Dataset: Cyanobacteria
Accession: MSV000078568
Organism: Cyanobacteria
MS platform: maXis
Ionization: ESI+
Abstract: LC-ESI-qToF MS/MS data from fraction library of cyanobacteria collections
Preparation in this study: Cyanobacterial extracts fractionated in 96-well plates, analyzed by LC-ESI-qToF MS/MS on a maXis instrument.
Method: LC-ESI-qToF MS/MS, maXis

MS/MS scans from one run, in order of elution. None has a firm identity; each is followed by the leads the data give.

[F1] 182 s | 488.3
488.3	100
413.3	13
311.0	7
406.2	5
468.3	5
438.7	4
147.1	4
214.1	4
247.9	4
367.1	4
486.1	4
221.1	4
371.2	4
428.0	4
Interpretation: Tentative composition C26H43NNaO6+. A better scan would help confirm this.

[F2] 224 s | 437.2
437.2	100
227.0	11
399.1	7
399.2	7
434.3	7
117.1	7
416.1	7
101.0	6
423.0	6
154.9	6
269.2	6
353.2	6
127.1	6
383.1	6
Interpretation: Tentative composition C24H30NaO6+. This ion alone may not settle the call.

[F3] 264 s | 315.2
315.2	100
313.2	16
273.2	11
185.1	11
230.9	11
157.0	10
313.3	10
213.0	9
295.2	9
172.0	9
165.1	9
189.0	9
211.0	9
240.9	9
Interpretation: Tentative composition C14H32N2NaO4+. This ion alone may not settle the call.

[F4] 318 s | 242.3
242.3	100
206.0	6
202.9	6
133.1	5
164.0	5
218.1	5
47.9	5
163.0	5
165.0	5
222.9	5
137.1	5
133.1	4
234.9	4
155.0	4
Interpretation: Tentative composition C16H36N+. A better scan would help confirm this.

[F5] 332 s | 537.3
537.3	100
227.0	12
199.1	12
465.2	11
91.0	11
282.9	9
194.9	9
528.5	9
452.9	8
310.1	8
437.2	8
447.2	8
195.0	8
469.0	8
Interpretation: Tentative composition C28H50NaO8+. A better scan would help confirm this.

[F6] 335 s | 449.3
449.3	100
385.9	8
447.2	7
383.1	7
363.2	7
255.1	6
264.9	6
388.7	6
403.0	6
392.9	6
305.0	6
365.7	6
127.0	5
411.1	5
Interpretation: Tentative composition C24H42NaO6+. This ion alone may not settle the call.

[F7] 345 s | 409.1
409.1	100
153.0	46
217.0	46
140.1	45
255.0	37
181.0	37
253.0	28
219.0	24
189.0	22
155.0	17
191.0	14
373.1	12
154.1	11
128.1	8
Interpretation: Tentative composition C17H24Cl3N2OS+.
Chance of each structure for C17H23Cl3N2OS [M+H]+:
Herbamide B, CC(=CC=CCC(C)C(Cl)(Cl)Cl)C(=O)NC(c1nccs1)C(C)C (0.44)
not listed (0.56)

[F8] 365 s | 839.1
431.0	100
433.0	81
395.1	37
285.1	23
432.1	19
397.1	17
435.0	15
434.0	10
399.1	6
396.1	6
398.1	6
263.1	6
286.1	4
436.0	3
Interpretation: Tentative composition C34H46Cl6N4NaO2S2+.

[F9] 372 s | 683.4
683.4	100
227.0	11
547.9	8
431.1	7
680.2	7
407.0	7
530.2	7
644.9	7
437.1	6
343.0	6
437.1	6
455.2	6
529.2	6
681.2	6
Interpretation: Tentative composition C35H64NaO11+. This ion alone may not settle the call.

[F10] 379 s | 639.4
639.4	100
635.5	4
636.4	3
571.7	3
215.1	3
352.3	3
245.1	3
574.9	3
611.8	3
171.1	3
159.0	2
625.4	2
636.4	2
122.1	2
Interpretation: Tentative composition C33H60NaO10+. This ion alone may not settle the call.

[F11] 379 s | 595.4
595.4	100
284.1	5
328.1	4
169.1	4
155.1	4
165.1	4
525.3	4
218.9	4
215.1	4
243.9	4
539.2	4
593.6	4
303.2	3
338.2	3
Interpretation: Tentative composition C31H56NaO9+. This ion alone may not settle the call.

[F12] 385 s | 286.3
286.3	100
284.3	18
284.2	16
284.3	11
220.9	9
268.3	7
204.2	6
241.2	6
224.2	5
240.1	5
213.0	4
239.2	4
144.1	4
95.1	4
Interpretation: Tentative composition C18H40NO+. A better scan would help confirm this.

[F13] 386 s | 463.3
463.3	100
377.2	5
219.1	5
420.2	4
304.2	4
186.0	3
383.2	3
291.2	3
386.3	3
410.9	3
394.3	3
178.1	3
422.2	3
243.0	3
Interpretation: Tentative composition C25H44NaO6+. This ion alone may not settle the call.

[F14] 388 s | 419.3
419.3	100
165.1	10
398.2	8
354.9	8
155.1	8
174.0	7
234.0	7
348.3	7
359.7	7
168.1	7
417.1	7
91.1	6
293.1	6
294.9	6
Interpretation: Composition C23H40NaO5+; not identified further. This ion alone may not settle the call.

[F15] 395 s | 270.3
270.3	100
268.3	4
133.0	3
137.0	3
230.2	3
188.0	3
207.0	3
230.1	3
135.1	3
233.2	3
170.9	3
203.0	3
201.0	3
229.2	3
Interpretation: Tentative composition C18H40N+. A better scan would help confirm this.

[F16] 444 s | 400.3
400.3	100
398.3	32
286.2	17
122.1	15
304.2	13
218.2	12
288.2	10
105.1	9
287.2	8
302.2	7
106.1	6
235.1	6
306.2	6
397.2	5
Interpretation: Tentative composition C26H42NO2+. This ion alone may not settle the call.

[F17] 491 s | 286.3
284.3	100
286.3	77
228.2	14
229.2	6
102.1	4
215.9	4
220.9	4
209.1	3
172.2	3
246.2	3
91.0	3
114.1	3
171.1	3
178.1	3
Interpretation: Tentative composition C18H40NO+. A better scan would help confirm this.

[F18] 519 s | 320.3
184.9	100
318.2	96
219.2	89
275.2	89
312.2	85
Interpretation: Tentative composition C19H39NNaO+. This ion alone may not settle the call.

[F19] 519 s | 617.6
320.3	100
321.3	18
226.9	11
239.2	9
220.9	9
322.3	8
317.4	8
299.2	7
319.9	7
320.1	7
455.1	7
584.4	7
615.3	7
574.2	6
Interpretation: Tentative composition C38H78N2NaO2+. This ion alone may not settle the call.

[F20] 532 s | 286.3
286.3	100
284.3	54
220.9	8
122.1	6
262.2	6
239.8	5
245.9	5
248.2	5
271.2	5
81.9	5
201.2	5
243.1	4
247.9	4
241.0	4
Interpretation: Composition C18H40NO+; not identified further. A better scan would help confirm this.

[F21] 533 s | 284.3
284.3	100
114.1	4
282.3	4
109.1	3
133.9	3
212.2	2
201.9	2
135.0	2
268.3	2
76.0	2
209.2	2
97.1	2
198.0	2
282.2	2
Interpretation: Tentative composition C18H38NO+. A better scan would help confirm this.

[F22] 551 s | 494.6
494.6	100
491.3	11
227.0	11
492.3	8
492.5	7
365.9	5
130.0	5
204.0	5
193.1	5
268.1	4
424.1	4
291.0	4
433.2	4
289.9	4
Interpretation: Tentative composition C34H72N+. A better scan would help confirm this.

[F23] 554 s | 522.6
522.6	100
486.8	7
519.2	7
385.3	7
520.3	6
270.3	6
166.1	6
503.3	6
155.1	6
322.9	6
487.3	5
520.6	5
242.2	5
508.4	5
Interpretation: Tentative composition C36H76N+. A better scan would help confirm this.

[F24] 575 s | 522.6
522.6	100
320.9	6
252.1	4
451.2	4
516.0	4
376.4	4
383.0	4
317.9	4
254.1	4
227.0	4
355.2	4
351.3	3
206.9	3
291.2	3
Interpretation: Tentative composition C36H76N+. A better scan would help confirm this.

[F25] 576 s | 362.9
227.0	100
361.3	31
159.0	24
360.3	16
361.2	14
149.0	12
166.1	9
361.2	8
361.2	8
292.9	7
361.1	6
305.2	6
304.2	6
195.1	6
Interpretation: Reads as inorganic or metal-containing ion. A better scan would help confirm this.

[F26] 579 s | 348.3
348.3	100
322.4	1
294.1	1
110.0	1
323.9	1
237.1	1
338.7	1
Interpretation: Tentative composition C21H43NNaO+. This ion alone may not settle the call.

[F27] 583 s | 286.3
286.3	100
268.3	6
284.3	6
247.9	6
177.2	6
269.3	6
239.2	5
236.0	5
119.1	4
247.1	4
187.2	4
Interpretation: Composition C18H40NO+; not identified further. A better scan would help confirm this.

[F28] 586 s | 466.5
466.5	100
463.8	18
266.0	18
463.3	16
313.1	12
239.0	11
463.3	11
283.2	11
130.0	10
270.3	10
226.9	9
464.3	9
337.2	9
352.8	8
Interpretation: Tentative composition C32H68N+. A better scan would help confirm this.

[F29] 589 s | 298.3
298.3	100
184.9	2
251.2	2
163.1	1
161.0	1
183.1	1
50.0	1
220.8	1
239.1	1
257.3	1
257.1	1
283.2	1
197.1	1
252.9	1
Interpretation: Tentative composition C19H40NO+. A better scan would help confirm this.
